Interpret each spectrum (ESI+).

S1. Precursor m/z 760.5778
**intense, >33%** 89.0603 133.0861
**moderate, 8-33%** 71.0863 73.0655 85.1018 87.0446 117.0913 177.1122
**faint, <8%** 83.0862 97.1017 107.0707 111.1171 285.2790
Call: Tentatively CCCCCCCCCCCCCCOCCOCCOCCOCCOCCOCCOCCOCCOCCOCCOCCOCCO or a related isomer (C38H78O13, [M+NH4]+). Likely class: Organooxygen compounds. RT = 14.2 min.
Ranked candidates for C38H78O13 [M+NH4]+: CCCCCCCCCCCCCCOCCOCCOCCOCCOCCOCCOCCOCCOCCOCCOCCOCCO 0.52; none of these 0.48
Fragment ions: 285.2790 C18H37O2+; 177.1122 C8H17O4+; 133.0861 C6H13O3+; 117.0913 C6H13O2+; 107.0707 C4H11O3+; 97.1017 C7H13+; 89.0603 C4H9O2+; 87.0446 C4H7O2+; 85.1018 C6H13+; 83.0862 C6H11+; 73.0655 C4H9O+; 71.0863 C5H11+

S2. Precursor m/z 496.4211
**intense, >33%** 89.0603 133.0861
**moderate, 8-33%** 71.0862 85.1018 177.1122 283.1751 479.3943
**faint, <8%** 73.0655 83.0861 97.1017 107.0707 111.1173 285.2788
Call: Tentatively 3,6,9,12,15,18-Hexaoxadotriacontan-1-ol, CCCCCCCCCCCCCCOCCOCCOCCOCCOCCOCCO or a related isomer (C26H54O7, [M+NH4]+). RT = 14.2 min.
Ranked candidates for C26H54O7 [M+NH4]+: 3,6,9,12,15,18-Hexaoxadotriacontan-1-ol, CCCCCCCCCCCCCCOCCOCCOCCOCCOCCOCCO 0.57; none of these 0.43
Fragment ions: 479.3943 C26H55O7+; 283.1751 C12H27O7+; 97.1017 C7H13+; 85.1018 C6H13+; 73.0655 C4H9O+; 71.0862 C5H11+

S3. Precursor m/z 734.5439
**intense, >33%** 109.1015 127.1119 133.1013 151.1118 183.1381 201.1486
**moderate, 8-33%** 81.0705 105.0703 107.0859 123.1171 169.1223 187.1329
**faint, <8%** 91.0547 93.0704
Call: Small ions: 169.1223 C10H17O2+, 151.1118 C10H15O+, 133.1013 C10H13+, 127.1119 C8H15O+, 123.1171 C9H15+, 109.1015 C8H13+, 107.0859 C8H11+, 105.0703 C8H9+, 93.0704 C7H9+, 91.0547 C7H7+, 81.0705 C6H9+. Candidate ion formulas, none certain: C39H76NO11+, score 0.17. RT = 14.1 min

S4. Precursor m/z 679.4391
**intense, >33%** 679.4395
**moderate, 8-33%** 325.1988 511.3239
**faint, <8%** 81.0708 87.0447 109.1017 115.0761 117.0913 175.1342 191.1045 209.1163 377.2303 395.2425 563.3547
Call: Small ions: 117.0913 C6H13O2+, 115.0761 C6H11O2+, 109.1017 C8H13+, 87.0447 C4H7O2+. RT = 14.1 min

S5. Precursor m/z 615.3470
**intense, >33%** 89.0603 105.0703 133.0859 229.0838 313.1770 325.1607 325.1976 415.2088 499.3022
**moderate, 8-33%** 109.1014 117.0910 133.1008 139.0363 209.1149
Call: Small ions: 133.0859 C6H13O3+, 117.0910 C6H13O2+, 109.1014 C8H13+, 105.0703 C8H9+, 89.0603 C4H9O2+. Often a marker: 133.0859 (polyethylene glycol unit), 89.0603 (polyethylene glycol unit); isomers are possible. RT = 13.8 min

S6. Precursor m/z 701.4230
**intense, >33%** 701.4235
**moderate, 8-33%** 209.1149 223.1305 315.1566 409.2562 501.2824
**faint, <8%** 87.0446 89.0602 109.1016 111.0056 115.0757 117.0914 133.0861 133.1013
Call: Small ions: 133.1013 C10H13+, 133.0861 C6H13O3+, 117.0914 C6H13O2+, 115.0757 C6H11O2+, 109.1016 C8H13+, 89.0602 C4H9O2+, 87.0446 C4H7O2+. Often a marker: 89.0602 (polyethylene glycol unit); isomers are possible. Candidate ion formulas, none certain: C38H62NaO10+, score 0.26. RT = 14.2 min

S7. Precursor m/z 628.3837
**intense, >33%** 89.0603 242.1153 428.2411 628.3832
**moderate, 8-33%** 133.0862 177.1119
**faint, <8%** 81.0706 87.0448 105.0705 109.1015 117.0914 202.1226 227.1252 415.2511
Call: Small ions: 133.0862 C6H13O3+, 117.0914 C6H13O2+, 109.1015 C8H13+, 105.0705 C8H9+, 89.0603 C4H9O2+, 87.0448 C4H7O2+, 81.0706 C6H9+. Often a marker: 133.0862 (polyethylene glycol unit), 89.0603 (polyethylene glycol unit); isomers are possible. RT = 13.9 min

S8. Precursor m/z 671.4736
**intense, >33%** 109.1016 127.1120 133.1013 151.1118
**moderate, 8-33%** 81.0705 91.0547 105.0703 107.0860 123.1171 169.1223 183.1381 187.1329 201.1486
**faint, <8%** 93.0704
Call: Candidate ion formulas, none certain: C37H67O10+, score 0.77. Top candidate: [M+H]+ of C37H66O10. Under C37H67O10+: assigned ions: 201.1486 C11H21O3+, 187.1329 C10H19O3+, 183.1381 C11H19O2+, 169.1223 C10H17O2+, 151.1118 C10H15O+, 133.1013 C10H13+, 127.1120 C8H15O+, 123.1171 C9H15+, 109.1016 C8H13+, 107.0860 C8H11+, 105.0703 C8H9+, 93.0704 C7H9+, 91.0547 C7H7+, 81.0705 C6H9+. RT = 14.1 min

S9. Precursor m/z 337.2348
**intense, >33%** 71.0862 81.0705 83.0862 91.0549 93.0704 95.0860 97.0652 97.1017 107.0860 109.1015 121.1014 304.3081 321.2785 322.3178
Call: Small ions: 121.1014 C9H13+, 109.1015 C8H13+, 107.0860 C8H11+, 97.1017 C7H13+, 97.0652 C6H9O+, 95.0860 C7H11+, 93.0704 C7H9+, 91.0549 C7H7+, 83.0862 C6H11+, 81.0705 C6H9+, 71.0862 C5H11+. Often a marker: 91.0549 (benzyl or tropylium); isomers are possible. RT = 13.8 min

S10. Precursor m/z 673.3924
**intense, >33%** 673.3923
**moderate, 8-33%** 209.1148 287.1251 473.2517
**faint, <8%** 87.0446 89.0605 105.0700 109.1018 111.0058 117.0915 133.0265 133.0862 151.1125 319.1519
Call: Likely formula C36H58O10 ([M+Na]+, ion C36H58NaO10+). RT = 13.9 min.
Fragment ions: 673.3923 C36H58NaO10+ (precursor); 473.2517 C25H38NaO7+; 319.1519 C16H24NaO5+; 209.1148 C10H18NaO3+; 151.1125 C10H15O+; 133.0265 C6H6NaO2+; 117.0915 C6H13O2+; 111.0058 C3H4NaO3+; 109.1018 C8H13+; 105.0700 C8H9+; 87.0446 C4H7O2+

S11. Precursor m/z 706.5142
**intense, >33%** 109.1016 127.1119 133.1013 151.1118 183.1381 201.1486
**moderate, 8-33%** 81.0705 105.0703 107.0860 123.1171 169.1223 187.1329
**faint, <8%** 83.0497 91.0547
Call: Small ions: 151.1118 C10H15O+, 133.1013 C10H13+, 127.1119 C8H15O+, 123.1171 C9H15+, 109.1016 C8H13+, 107.0860 C8H11+, 105.0703 C8H9+, 91.0547 C7H7+, 83.0497 C5H7O+, 81.0705 C6H9+. RT = 14.1 min

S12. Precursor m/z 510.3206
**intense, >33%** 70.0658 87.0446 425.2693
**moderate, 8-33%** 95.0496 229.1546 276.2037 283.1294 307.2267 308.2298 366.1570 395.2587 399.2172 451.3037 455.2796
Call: Small ions: 95.0496 C6H7O+, 87.0446 C4H7O2+, 70.0658 C4H8N+. Often a marker: 70.0658 (proline immonium); isomers are possible. RT = 13.8 min

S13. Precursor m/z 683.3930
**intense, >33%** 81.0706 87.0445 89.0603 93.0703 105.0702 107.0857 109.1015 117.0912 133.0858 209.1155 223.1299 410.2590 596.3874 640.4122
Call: Small ions: 117.0912 C6H13O2+, 109.1015 C8H13+, 107.0857 C8H11+, 105.0702 C8H9+, 93.0703 C7H9+, 89.0603 C4H9O2+, 87.0445 C4H7O2+, 81.0706 C6H9+. Often a marker: 89.0603 (polyethylene glycol unit); isomers are possible. RT = 13.8 min

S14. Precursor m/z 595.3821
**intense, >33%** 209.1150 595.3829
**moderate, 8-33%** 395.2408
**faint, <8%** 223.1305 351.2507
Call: Candidate ion formulas, none certain: C31H56NaO9+, score 0.45. RT = 14.0 min

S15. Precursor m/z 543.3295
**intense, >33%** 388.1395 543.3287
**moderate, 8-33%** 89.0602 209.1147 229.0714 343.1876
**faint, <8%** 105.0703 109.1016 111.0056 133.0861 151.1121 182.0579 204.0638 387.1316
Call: Small ions: 109.1016 C8H13+, 89.0602 C4H9O2+. RT = 14.0 min

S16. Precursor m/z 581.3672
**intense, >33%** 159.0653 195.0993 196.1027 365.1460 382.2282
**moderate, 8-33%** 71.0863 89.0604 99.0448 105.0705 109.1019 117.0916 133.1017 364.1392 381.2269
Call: Small ions: 133.1017 C10H13+, 117.0916 C6H13O2+, 109.1019 C8H13+, 105.0705 C8H9+, 99.0448 C5H7O2+, 89.0604 C4H9O2+. Often a marker: 89.0604 (polyethylene glycol unit); isomers are possible. RT = 13.8 min

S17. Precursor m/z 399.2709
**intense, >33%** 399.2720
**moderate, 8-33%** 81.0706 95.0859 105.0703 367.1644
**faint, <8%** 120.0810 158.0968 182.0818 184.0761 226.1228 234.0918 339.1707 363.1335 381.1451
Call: Small ions: 158.0968 C11H12N+, 120.0810 C8H10N+, 105.0703 C8H9+, 95.0859 C7H11+, 81.0706 C6H9+. Often a marker: 120.0810 (phenylalanine immonium); isomers are possible. RT = 14.2 min

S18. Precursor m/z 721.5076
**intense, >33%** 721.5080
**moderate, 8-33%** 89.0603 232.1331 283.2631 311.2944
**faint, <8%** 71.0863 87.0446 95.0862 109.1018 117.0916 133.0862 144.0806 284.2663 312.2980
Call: Tentatively CCCCCCCCCCCCCCOCCOCCOCCOCCOCCOCCOCCOCCOCCOCCOCCO or a related isomer (C36H74O12, [M+Na]+). Likely class: Organooxygen compounds. Another ion of the same compound would help confirm this. RT = 14.2 min.
Fragment ions: 721.5080 C36H74NaO12+ (precursor); 311.2944 C20H39O2+; 283.2631 C18H35O2+; 133.0862 C6H13O3+; 117.0916 C6H13O2+; 109.1018 C8H13+; 95.0862 C7H11+; 89.0603 C4H9O2+; 87.0446 C4H7O2+; 71.0863 C5H11+

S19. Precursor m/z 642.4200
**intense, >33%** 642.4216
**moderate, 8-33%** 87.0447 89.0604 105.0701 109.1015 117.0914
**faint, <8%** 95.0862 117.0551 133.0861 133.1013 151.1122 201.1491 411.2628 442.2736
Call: Small ions: 151.1122 C10H15O+, 133.1013 C10H13+, 133.0861 C6H13O3+, 117.0914 C6H13O2+, 117.0551 C5H9O3+, 109.1015 C8H13+, 105.0701 C8H9+, 95.0862 C7H11+, 89.0604 C4H9O2+, 87.0447 C4H7O2+. Often a marker: 133.0861 (polyethylene glycol unit), 89.0604 (polyethylene glycol unit); isomers are possible. Candidate ion formulas, none certain: C34H60NO10+, score 0.34. RT = 13.9 min

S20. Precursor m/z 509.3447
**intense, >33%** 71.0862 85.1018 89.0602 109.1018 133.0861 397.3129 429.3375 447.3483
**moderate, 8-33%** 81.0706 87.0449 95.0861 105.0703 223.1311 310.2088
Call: Small ions: 133.0861 C6H13O3+, 109.1018 C8H13+, 105.0703 C8H9+, 95.0861 C7H11+, 89.0602 C4H9O2+, 85.1018 C6H13+, 81.0706 C6H9+, 71.0862 C5H11+. Often a marker: 133.0861 (polyethylene glycol unit), 89.0602 (polyethylene glycol unit); isomers are possible. RT = 14.3 min

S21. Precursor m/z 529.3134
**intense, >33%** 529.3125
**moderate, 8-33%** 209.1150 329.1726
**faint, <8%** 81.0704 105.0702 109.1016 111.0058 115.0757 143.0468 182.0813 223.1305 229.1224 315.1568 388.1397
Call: Ion formula probably C29H46NaO7+. RT = 13.8 min.
Fragment ions: 529.3125 C29H46NaO7+ (precursor); 329.1726 C18H26NaO4+; 315.1568 C17H24NaO4+; 229.1224 C15H17O2+; 223.1305 C11H20NaO3+; 209.1150 C10H18NaO3+; 143.0468 C8H8NaO+; 115.0757 C6H11O2+; 111.0058 C3H4NaO3+; 109.1016 C8H13+; 105.0702 C8H9+; 81.0704 C6H9+

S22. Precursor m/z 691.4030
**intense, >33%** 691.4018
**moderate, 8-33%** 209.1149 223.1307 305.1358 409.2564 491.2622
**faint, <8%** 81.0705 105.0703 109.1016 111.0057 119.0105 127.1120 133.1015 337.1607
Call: Small ions: 133.1015 C10H13+, 127.1120 C8H15O+, 109.1016 C8H13+, 105.0703 C8H9+, 81.0705 C6H9+. Candidate ion formulas, none certain: C36H60NaO11+, score 0.30. RT = 13.7 min

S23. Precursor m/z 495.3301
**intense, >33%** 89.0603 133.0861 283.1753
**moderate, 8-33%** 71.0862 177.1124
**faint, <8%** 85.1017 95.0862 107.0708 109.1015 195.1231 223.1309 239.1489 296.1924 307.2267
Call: Ion formula probably C26H48NaO7+. RT = 14.0 min.
Fragment ions: 307.2267 C19H31O3+; 283.1753 C12H27O7+; 239.1489 C10H23O6+; 195.1231 C8H19O5+; 109.1015 C8H13+; 95.0862 C7H11+; 85.1017 C6H13+; 71.0862 C5H11+

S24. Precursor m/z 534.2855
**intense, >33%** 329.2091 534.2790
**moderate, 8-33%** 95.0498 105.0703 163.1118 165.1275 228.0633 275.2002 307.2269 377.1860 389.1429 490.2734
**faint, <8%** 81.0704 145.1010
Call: Small ions: 165.1275 C11H17O+, 163.1118 C11H15O+, 145.1010 C11H13+, 105.0703 C8H9+, 95.0498 C6H7O+, 81.0704 C6H9+. RT = 14.0 min

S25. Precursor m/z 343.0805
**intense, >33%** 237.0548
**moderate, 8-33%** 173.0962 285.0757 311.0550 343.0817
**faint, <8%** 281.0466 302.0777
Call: Losses from the precursor: CH4O to 311.0550. Candidate ion formulas, none certain: C18H15O7+, score 0.58. Top candidate: [M+H]+ of C18H14O7. Under C18H15O7+: assigned ions: 311.0550 C17H11O6+, 285.0757 C16H13O5+, 237.0548 C15H9O3+. RT = 14.0 min

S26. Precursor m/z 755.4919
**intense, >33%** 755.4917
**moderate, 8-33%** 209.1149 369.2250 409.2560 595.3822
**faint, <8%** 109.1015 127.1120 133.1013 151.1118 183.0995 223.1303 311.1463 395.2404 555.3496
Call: Small ions: 133.1013 C10H13+, 127.1120 C8H15O+, 109.1015 C8H13+. Candidate ion formulas, none certain: C39H72NaO12+, score 0.18. RT = 13.7 min

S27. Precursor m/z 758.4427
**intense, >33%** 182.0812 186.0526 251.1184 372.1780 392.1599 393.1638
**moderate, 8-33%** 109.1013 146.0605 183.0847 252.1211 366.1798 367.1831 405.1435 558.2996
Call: Small ions: 109.1013 C8H13+. RT = 13.8 min

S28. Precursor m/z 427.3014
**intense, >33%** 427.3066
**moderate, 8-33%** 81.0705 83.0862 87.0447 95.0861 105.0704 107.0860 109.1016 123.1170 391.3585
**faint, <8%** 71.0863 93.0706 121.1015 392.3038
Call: Small ions: 123.1170 C9H15+, 121.1015 C9H13+, 109.1016 C8H13+, 107.0860 C8H11+, 105.0704 C8H9+, 95.0861 C7H11+, 93.0706 C7H9+, 87.0447 C4H7O2+, 83.0862 C6H11+, 81.0705 C6H9+, 71.0863 C5H11+. RT = 14.1 min

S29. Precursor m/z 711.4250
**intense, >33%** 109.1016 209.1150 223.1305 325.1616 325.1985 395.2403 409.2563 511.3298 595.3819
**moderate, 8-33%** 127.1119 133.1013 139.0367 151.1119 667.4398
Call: Small ions: 151.1119 C10H15O+, 133.1013 C10H13+, 127.1119 C8H15O+, 109.1016 C8H13+. RT = 13.8 min

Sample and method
Organism listed for the study: Streptomyces
MS platform: Q Exactive
Sample: extract: methanol; genotype: wild type
Data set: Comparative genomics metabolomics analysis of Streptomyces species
Tags: Clavulanic acid, Streptomyces, Microbial metabolomics
Repository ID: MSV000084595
